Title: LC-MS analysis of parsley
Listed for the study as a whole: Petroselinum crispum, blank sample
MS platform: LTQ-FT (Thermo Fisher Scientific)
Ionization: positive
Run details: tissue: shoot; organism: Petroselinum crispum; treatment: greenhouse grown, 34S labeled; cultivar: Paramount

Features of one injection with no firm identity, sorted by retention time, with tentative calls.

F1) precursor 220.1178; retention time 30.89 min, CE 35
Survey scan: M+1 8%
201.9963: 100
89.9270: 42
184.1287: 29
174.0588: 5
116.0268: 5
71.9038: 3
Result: Best ion formula, uncertain: C9H18NO5+. Much of the strong signal is not assigned to this ion.

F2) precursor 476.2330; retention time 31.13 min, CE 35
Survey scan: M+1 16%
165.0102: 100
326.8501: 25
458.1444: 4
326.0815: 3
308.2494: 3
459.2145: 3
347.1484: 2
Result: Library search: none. Candidate ion formulas, none certain: C22H40NO6P2+, score 0.09.

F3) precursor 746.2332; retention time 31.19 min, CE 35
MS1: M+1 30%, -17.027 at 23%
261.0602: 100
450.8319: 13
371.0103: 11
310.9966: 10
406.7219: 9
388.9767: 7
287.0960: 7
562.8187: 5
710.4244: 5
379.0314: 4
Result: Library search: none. Candidate ion formulas, none certain: C28H44NO22+, score 0.37.

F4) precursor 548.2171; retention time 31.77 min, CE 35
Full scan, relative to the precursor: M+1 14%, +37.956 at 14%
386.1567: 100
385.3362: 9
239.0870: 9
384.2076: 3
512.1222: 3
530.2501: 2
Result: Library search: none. Candidate ion formulas, none certain: C24H40NO9P2+, score 0.29.

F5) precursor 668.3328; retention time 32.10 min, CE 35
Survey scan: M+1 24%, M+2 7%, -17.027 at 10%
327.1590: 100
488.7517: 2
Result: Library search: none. Candidate ion formulas, none certain: C39H46N3O7+, score 0.10.

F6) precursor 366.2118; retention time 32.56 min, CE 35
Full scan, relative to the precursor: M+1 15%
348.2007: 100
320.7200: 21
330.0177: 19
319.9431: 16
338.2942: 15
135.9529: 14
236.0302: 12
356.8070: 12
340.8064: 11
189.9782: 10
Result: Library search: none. Candidate ion formulas, none certain: C16H32NO8+, score 0.59. Top candidate: [M+H]+ of C16H31NO8. Mass differences fit H2O to 348.2007.

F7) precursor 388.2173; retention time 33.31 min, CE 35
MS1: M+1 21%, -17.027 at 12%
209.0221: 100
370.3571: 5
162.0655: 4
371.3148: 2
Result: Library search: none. Candidate ion formulas, none certain: C18H35N3O2PS+, score 0.25.

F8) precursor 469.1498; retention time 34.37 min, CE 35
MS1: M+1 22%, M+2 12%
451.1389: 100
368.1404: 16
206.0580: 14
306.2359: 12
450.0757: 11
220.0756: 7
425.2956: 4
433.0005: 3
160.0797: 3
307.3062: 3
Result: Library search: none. Candidate ion formulas, none certain: C26H21N4O5+, score 0.25. Mass differences fit H2O to 451.1389.

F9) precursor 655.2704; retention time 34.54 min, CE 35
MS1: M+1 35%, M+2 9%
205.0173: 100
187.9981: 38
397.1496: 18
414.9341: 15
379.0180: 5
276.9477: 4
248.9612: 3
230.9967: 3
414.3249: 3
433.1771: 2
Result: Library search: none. Candidate ion formulas, none certain: C31H47N2O9S2+, score 0.13.

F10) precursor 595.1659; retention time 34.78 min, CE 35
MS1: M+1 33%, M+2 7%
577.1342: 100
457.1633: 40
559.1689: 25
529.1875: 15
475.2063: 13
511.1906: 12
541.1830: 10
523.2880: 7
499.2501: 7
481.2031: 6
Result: Composition C27H31O15+; not identified further. A better scan would help confirm this. Much of the strong signal is not assigned to this ion.

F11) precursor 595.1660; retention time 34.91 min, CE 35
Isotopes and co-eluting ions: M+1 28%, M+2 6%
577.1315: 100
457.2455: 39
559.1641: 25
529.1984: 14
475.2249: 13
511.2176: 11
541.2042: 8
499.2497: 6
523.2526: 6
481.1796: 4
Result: Composition C27H31O15+; not identified further. A better scan would help confirm this. Much of the strong signal is not assigned to this ion.

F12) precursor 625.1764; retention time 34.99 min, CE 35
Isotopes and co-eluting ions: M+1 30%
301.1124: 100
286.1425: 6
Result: Best ion formula, uncertain: C28H33O16+.
Fragment ions: 301.1124 C10H21O10+

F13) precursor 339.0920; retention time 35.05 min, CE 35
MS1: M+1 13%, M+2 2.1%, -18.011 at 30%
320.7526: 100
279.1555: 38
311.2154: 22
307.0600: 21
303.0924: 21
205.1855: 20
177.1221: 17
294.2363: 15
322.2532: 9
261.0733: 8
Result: Best ion formula, uncertain: C12H19O11+. A better scan would help confirm this. Much of the strong signal is not assigned to this ion.

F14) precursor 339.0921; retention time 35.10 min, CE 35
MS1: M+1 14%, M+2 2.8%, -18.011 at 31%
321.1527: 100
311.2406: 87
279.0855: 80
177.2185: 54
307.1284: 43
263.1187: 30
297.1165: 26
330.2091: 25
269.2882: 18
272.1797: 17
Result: Best ion formula, uncertain: C12H19O11+. A better scan would help confirm this. Much of the strong signal is not assigned to this ion.

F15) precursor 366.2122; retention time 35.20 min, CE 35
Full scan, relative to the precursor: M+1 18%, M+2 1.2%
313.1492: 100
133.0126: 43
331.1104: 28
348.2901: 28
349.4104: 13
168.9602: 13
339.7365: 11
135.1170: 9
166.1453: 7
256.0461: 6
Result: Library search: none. No confident formula.

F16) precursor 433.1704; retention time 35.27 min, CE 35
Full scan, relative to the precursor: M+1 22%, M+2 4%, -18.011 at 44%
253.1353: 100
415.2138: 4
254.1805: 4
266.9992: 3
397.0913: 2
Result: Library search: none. Candidate ion formulas, none certain: C23H30ClN2O2S+, score 0.27.

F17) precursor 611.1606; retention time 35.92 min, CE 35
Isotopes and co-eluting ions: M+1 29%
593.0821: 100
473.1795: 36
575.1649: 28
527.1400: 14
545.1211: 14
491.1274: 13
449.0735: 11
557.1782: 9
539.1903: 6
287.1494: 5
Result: Best ion formula, uncertain: C27H31O16+. Much of the strong signal is not assigned to this ion.

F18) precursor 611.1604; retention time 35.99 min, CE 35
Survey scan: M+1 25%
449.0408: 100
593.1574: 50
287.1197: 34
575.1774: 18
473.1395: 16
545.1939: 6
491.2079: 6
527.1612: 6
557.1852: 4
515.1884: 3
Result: Composition C27H31O16+; not identified further. A better scan would help confirm this. Much of the strong signal is not assigned to this ion.

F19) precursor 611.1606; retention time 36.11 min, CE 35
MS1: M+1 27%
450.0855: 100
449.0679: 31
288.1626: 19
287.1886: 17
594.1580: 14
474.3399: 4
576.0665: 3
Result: Best ion formula, uncertain: C27H31O16+. A better scan would help confirm this. Much of the strong signal is not assigned to this ion.

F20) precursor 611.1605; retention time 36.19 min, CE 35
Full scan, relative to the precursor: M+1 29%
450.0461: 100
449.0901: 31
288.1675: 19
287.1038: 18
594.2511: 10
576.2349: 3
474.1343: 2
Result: Best ion formula, uncertain: C27H31O16+. A better scan would help confirm this.

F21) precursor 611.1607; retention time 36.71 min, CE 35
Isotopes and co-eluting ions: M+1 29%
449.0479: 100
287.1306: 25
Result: Best ion formula, uncertain: C27H31O16+. A better scan would help confirm this. Much of the strong signal is not assigned to this ion.

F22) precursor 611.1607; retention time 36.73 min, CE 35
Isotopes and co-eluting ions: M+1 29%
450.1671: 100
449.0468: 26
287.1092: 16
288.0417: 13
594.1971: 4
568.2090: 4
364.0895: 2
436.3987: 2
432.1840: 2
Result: Best ion formula, uncertain: C27H31O16+. A better scan would help confirm this.

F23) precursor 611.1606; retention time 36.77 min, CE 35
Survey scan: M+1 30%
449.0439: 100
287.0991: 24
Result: Best ion formula, uncertain: C27H31O16+. A better scan would help confirm this. Much of the strong signal is not assigned to this ion.

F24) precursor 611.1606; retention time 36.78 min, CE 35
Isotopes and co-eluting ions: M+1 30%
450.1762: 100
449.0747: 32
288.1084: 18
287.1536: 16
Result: Best ion formula, uncertain: C27H31O16+. A better scan would help confirm this. Much of the strong signal is not assigned to this ion.

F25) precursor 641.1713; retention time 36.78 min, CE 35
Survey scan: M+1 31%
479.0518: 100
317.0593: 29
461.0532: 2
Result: Best ion formula, uncertain: C28H33O17+. A better scan would help confirm this. Much of the strong signal is not assigned to this ion.

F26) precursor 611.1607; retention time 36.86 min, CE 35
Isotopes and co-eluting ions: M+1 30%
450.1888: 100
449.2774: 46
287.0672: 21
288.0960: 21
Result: Best ion formula, uncertain: C27H31O16+. A better scan would help confirm this.

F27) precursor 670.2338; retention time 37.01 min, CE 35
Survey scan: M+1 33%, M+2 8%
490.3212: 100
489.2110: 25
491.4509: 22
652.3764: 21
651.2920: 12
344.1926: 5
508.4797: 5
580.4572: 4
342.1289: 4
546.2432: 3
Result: Best ion formula, uncertain: C30H40NO16+. Much of the strong signal is not assigned to this ion.

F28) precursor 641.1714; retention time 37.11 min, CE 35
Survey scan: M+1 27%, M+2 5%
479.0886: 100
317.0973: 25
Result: Best ion formula, uncertain: C28H33O17+. A better scan would help confirm this. Much of the strong signal is not assigned to this ion.

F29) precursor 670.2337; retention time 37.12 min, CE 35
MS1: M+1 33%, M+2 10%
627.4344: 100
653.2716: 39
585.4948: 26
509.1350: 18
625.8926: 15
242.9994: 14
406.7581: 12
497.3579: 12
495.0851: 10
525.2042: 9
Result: Best ion formula, uncertain: C30H40NO16+. Much of the strong signal is not assigned to this ion.

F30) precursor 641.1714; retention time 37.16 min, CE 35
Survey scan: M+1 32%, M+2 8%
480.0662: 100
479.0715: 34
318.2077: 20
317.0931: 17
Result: Best ion formula, uncertain: C28H33O17+. A better scan would help confirm this. Much of the strong signal is not assigned to this ion.
